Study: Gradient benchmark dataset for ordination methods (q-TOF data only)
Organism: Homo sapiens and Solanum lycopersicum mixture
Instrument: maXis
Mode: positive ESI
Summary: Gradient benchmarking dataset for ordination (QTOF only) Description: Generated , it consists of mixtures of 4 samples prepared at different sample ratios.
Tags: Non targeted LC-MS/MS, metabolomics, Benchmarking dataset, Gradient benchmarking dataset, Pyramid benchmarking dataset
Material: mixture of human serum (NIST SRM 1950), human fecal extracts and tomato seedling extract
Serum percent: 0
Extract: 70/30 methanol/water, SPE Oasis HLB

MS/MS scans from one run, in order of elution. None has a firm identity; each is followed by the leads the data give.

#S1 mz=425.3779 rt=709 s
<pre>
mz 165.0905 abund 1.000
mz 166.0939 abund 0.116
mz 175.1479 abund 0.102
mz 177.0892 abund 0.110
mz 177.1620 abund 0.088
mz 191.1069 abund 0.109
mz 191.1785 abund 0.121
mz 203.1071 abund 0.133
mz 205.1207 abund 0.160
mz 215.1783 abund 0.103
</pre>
Best ion formula, uncertain: C30H49O+. This scan alone may not settle the call. Some main peaks are unassigned, so the spectrum may be mixed.

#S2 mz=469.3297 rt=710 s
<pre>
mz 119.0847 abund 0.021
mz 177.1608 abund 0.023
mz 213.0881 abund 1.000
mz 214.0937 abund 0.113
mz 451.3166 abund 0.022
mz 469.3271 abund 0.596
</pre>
Best ion formula, uncertain: C28H46NaO4+. This ion alone may not settle the call. Confidence 0.87.
Fragment ions: 213.0881 C12H14NaO2+; 469.3271 C28H46NaO4+ (precursor)

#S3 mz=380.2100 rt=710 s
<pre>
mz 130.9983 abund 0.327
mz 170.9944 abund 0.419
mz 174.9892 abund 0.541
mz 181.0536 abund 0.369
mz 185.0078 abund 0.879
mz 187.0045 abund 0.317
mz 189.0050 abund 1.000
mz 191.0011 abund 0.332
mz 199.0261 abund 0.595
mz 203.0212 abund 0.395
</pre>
Likely metal adduct ion. Confidence 0.60.

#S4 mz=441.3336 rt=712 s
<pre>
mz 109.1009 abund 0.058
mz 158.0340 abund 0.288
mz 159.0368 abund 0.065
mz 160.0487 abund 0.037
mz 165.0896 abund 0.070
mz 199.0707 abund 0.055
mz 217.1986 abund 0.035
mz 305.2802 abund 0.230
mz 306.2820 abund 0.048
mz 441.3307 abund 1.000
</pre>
Best ion formula, uncertain: C27H46NaO3+. This scan alone may not settle the call. Confidence 0.71.
Chance of each structure for C27H46O3 [M+Na]+: cholest-5-ene-3beta,7alpha,26-triol, CC(CO)CCCC(C)C1CCC2C3C(O)C=C4CC(O)CCC4(C)C3CCC12C 8%; 20,22-dihydroxycholesterol, CC(C)CCC(O)C(C)(O)C1CCC2C3CC=C4CC(O)CCC4(C)C3CCC21C 4%; 7alpha,25-dihydroxycholesterol, CC(CCCC(C)(C)O)C1CCC2C3C(O)C=C4CC(O)CCC4(C)C3CCC12C 4%; CC(C)CCCC(C)C1CCC2C3C=CC4(OO)CC(O)CCC4(C)C3CCC12C 3%; none of these 81%
Fragment ions: 109.1009 C8H13+; 158.0340 C8H7NaO2+•; 160.0487 C8H9NaO2+•; 165.0896 C10H13O2+; 305.2802 C19H38NaO+; 441.3307 C27H46NaO3+ (precursor)

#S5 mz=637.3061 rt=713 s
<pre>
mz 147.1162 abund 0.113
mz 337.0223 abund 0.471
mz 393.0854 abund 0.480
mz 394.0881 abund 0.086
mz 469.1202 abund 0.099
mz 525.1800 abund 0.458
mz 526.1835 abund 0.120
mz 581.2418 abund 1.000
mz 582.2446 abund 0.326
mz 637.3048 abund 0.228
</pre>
Best ion formula, uncertain: C33H51O8P2+. Confidence 0.58.
Chance of each structure for C33H50O8P2 [M+H]+: CC(C)(C)c1ccc(OP2(=O)OCC3(CO2)COP(=O)(Oc2ccc(C(C)(C)C)cc2C(C)(C)C)OC3)c(C(C)(C)C)c1 40%; none of these 60%
Fragment ions: 147.1162 C11H15+; 337.0223 C11H15O8P2+; 393.0854 C15H23O8P2+; 525.1800 C25H35O8P2+; 581.2418 C29H43O8P2+; 637.3048 C33H51O8P2+ (precursor)

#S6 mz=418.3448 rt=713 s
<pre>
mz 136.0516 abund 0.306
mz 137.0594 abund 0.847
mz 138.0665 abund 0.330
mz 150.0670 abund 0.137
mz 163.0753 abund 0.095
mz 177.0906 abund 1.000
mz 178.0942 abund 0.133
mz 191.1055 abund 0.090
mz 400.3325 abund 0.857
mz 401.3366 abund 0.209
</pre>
Mass differences fit H2O to 400.3325. Formula candidates: C23H49NO3P+ 0.17; C25H44N3O2+ 0.09.

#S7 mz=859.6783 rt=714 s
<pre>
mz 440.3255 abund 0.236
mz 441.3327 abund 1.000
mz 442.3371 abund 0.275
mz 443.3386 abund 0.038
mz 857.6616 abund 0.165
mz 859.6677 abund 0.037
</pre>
Best ion formula, uncertain: C54H92NaO6+. Likely class: Steroids and steroid derivatives. Confidence 0.88.
Fragment ions: 441.3327 C27H46NaO3+

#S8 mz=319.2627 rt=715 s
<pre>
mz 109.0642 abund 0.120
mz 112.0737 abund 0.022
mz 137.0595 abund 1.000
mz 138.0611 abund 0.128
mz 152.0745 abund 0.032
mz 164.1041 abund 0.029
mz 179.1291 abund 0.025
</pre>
Ion C21H35O2+, likely [M+H]+ of C21H34O2; structure open. Confidence 0.78.
Chance of each structure for C21H34O2 [M+H]+: CCCCCCCCCCCCCCC1=CC(=O)C(C)=CC1=O (in silico) 12%; CCCCCCCCCCCCCCC1=CC(=O)C=C(C)C1=O (in silico) 3%; none of these 85%
Fragment ions: 109.0642 C7H9O+; 137.0595 C8H9O2+

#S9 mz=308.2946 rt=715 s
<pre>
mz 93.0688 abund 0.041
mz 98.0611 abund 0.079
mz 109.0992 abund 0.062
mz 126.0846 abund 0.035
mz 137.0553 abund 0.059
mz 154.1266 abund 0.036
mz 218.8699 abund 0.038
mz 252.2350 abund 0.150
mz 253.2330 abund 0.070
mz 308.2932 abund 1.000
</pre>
Best ion formula, uncertain: C20H38NO+.

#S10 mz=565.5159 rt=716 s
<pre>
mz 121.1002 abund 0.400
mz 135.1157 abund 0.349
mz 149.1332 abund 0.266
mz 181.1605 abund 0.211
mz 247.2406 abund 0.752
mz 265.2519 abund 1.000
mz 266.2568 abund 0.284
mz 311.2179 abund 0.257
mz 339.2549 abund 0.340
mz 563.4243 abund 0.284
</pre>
Low-mass fragments fit 121.1002 C9H13+.

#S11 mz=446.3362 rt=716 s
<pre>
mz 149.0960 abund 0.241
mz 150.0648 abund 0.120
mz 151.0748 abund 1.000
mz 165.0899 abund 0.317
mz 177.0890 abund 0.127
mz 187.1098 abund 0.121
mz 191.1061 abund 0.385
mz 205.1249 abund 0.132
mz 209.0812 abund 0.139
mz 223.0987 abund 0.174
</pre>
Low-mass fragments fit 149.0960 C10H13O+.

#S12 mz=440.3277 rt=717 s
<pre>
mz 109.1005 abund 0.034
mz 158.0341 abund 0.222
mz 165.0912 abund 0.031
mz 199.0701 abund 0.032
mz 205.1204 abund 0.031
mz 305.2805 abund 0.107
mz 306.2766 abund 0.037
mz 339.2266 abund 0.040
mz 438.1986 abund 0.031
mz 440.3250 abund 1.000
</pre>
Low-mass fragments fit 165.0912 C10H13O2+, 109.1005 C8H13+.

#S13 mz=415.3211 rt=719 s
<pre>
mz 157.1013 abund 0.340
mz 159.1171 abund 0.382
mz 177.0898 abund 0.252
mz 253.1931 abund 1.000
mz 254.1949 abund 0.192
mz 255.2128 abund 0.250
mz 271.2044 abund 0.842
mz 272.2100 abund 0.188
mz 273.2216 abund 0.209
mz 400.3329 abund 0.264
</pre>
Ion C27H43O3+, likely [M+H]+ of C27H42O3; structure open.

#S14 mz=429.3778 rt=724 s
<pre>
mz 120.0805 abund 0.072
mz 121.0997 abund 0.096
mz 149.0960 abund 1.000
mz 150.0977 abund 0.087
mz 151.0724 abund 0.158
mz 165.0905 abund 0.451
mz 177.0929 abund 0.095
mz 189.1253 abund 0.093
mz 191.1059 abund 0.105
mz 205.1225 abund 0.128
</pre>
Low-mass fragments fit 149.0960 C10H13O+, 120.0805 C8H10N+.

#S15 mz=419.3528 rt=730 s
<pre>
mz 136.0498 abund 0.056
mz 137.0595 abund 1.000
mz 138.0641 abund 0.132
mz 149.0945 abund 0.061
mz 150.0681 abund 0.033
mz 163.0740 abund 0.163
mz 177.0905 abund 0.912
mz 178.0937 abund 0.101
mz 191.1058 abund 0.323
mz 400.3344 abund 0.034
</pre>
Formula candidates: C27H47O3+ 0.79. Assuming C27H47O3+: fragments: 191.1058 C12H15O2+, 177.0905 C11H13O2+, 163.0740 C10H11O2+, 137.0595 C8H9O2+.

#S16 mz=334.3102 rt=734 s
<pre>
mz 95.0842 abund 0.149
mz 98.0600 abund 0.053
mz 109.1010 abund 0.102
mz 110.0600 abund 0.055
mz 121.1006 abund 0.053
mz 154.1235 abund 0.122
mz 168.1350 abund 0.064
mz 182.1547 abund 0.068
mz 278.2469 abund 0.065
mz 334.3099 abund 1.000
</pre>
Best ion formula, uncertain: C22H40NO+.

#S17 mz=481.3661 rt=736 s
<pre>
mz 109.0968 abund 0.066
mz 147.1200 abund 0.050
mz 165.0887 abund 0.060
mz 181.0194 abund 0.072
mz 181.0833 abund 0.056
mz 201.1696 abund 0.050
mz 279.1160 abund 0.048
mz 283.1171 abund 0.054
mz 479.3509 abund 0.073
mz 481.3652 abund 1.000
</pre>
Best ion formula, uncertain: C30H50NaO3+. This ion alone may not settle the call.

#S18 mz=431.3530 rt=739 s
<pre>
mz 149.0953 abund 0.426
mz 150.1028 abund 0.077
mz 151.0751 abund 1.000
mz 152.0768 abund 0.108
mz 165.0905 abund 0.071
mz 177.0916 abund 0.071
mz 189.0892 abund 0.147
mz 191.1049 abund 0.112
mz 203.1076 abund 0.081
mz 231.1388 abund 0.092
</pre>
Best ion formula, uncertain: C28H47O3+. This scan alone may not settle the call. Confidence 0.77.
Chance of each structure for C28H46O3 [M+H]+: Cc1c(O)cc2c(c1C)OC(C)(C(=O)CCC(C)CCCC(C)CCCC(C)C)CC2 (in silico) 5%; Cc1c(O)cc2c(c1C)OC(C)(CCCC(C)CCCC(C)CCCC(C)C)CC2=O 4%; Cc1cc(O)c(C=O)c2c1OC(C)(CCCC(C)CCCC(C)CCCC(C)C)CC2 3%; none of these 88%
Fragment ions: 149.0953 C10H13O+; 151.0751 C9H11O2+; 165.0905 C10H13O2+

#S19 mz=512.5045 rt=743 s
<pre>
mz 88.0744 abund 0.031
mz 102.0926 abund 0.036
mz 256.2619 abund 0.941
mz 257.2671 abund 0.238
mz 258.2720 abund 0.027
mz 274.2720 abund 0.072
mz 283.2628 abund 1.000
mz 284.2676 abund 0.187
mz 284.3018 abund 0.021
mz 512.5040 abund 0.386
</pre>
Ion formula C32H66NO3+; adduct and structure open. This scan alone may not settle the call. Confidence 0.91.
Fragment ions: 256.2619 C16H34NO+; 283.2628 C18H35O2+; 512.5040 C32H66NO3+ (precursor)

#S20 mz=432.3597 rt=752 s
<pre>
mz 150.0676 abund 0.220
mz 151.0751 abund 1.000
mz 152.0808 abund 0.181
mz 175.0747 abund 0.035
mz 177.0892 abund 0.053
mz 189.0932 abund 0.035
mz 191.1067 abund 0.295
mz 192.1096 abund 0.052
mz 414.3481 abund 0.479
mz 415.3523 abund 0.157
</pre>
Mass differences fit H2O to 414.3481. Formula candidates: C26H46N3O2+ 0.68. The first would be C26H45N3O2 as [M+H]+. Assuming C26H46N3O2+: fragments: 414.3481 C26H44N3O+, 191.1067 C12H15O2+, 151.0751 C9H11O2+.

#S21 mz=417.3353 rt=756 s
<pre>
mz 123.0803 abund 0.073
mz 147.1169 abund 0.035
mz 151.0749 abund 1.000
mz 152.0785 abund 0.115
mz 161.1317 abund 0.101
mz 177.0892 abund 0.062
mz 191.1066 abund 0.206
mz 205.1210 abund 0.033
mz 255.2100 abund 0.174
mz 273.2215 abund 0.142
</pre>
Formula candidates: C27H45O3+ 0.61. Assuming C27H45O3+: main product ions: 273.2215 C19H29O+, 255.2100 C19H27+, 191.1066 C12H15O2+, 161.1317 C12H17+, 151.0749 C9H11O2+, 123.0803 C8H11O+.

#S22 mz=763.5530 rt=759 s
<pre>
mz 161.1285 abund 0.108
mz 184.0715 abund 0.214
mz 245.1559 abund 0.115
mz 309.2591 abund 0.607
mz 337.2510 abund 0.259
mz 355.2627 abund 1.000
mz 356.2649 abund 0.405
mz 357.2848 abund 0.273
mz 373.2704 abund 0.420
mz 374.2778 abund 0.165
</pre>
Low-mass fragments fit 161.1285 C7H17N2O2+.

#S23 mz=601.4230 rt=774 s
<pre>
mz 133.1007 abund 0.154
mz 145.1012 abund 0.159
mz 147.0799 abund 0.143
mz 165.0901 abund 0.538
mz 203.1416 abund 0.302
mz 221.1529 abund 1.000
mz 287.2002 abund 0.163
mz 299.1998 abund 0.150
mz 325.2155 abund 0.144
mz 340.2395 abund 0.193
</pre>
Best ion formula, uncertain: C40H57O4+. Confidence 0.79.
Fragment ions: 133.1007 C10H13+; 145.1012 C11H13+; 147.0799 C10H11O+; 165.0901 C10H13O2+; 203.1416 C14H19O+; 221.1529 C14H21O2+; 287.2002 C19H27O2+; 299.1998 C20H27O2+; 325.2155 C22H29O2+; 340.2395 C23H32O2+•

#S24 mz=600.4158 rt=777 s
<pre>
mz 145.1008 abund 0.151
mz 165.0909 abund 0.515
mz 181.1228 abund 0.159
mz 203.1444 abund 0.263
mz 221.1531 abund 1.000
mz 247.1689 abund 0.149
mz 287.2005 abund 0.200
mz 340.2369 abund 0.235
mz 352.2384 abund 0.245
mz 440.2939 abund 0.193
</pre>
Low-mass fragments fit 165.0909 C10H13O2+, 145.1008 C11H13+.

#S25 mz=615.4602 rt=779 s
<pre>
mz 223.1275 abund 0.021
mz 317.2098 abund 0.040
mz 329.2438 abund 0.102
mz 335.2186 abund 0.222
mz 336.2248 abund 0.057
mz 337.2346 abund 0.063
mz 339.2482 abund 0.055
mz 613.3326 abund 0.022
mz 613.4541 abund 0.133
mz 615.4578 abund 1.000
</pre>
Best ion formula, uncertain: C36H64NaO6+. Confidence 0.83.
Fragment ions: 317.2098 C20H29O3+; 329.2438 C20H34NaO2+; 335.2186 C18H32NaO4+; 337.2346 C18H34NaO4+; 339.2482 C18H36NaO4+

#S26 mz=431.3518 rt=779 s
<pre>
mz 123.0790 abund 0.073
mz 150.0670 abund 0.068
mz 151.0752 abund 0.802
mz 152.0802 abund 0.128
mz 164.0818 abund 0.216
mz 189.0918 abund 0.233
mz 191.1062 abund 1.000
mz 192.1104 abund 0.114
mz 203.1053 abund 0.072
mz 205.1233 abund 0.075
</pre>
Formula candidates: C28H47O3+ 0.51. Assuming C28H47O3+: fragment formulas: 203.1053 C13H15O2+, 191.1062 C12H15O2+, 151.0752 C9H11O2+.

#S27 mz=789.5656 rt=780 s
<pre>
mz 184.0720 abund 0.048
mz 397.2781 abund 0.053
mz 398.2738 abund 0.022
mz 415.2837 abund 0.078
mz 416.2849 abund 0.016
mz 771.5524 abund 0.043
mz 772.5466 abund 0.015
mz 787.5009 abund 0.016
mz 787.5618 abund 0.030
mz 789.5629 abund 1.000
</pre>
Mass differences fit H2O to 771.5524.

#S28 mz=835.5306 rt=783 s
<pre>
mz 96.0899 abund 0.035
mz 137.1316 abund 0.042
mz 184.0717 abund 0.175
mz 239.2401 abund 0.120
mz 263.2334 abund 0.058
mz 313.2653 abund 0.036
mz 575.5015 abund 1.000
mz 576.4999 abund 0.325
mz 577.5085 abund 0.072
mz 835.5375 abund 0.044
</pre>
Tentatively the lipid PI 34:2 (C43H79O13P, [M+H]+). Confidence 0.54.
Fragment ions: 137.1316 C10H17+; 184.0717 C9H12O4+•; 575.5015 C37H67O4+; 835.5375 C43H80O13P+ (precursor)

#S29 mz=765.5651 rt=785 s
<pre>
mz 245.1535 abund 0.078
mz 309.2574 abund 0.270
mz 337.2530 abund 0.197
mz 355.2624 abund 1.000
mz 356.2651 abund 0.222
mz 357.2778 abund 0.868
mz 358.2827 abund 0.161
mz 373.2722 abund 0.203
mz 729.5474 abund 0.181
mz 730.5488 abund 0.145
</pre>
Best ion formula, uncertain: C48H77O7+. Confidence 0.51.
Chance of each structure for C48H76O7 [M+H]+: CC(CCC(=O)OC1CCC2(C)C(CCC3C2CC(O)C2(C)C(C(C)CCC(=O)O)CCC32)C1)C1CCC2C3CCC4CC(O)CCC4(C)C3CC(=O)C12C 20%; none of these 80%
Fragment ions: 245.1535 C16H21O2+; 309.2574 C23H33+; 337.2530 C24H33O+; 355.2624 C24H35O2+; 357.2778 C24H37O2+; 373.2722 C24H37O3+; 730.5488 C48H74O5+•

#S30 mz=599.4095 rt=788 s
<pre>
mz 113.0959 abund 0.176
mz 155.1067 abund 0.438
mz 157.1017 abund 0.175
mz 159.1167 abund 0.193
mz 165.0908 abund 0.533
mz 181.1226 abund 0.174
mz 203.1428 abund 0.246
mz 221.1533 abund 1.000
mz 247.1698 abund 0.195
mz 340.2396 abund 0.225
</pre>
Best ion formula, uncertain: C40H55O4+. Likely class: Prenol lipids. Confidence 0.68.
Fragment ions: 113.0959 C7H13O+; 155.1067 C9H15O2+; 157.1017 C12H13+; 159.1167 C12H15+; 165.0908 C10H13O2+; 181.1226 C11H17O2+; 203.1428 C14H19O+; 221.1533 C14H21O2+; 340.2396 C23H32O2+•

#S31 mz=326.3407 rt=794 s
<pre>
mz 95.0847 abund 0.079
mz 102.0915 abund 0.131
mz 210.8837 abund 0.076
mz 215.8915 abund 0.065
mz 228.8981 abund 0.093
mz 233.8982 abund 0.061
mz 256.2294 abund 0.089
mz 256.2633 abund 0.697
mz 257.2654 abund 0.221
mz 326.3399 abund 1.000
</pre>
Low-mass fragments fit 102.0915 C5H12NO+, 95.0847 C7H11+.

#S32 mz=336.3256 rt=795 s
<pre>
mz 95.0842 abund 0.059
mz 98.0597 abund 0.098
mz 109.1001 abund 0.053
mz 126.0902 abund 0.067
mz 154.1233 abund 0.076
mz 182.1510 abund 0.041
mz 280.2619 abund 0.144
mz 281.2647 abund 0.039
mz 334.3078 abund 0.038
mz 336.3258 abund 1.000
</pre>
Best ion formula, uncertain: C22H42NO+. This scan alone may not settle the call.

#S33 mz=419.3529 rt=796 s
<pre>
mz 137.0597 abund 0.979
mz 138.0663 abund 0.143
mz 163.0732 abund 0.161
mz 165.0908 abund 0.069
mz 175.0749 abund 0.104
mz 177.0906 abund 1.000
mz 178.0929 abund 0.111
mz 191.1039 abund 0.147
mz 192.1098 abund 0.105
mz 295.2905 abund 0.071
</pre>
Formula candidates: C27H47O3+ 0.68. Assuming C27H47O3+: assigned ions: 177.0906 C11H13O2+, 175.0749 C11H11O2+, 165.0908 C10H13O2+, 137.0597 C8H9O2+.

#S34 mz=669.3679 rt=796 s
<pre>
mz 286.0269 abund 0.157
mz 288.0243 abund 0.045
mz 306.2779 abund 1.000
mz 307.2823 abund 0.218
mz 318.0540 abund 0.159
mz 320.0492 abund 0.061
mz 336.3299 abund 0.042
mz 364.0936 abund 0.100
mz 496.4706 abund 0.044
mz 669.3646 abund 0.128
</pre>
Best ion formula, uncertain: C38H54ClN2O6+. Confidence 0.65.
Chance of each structure for C38H53ClN2O6 [M+H]+: CCCCCC=CCC=CCCCCCCCC(=O)NCCOCc1nc(C)c(C(=O)OC)c(-c2ccccc2Cl)c1C(=O)OCC (in silico) 18%; none of these 82%
Fragment ions: 306.2779 C20H36NO+; 364.0936 C18H19ClNO5+; 669.3646 C38H54ClN2O6+ (precursor)
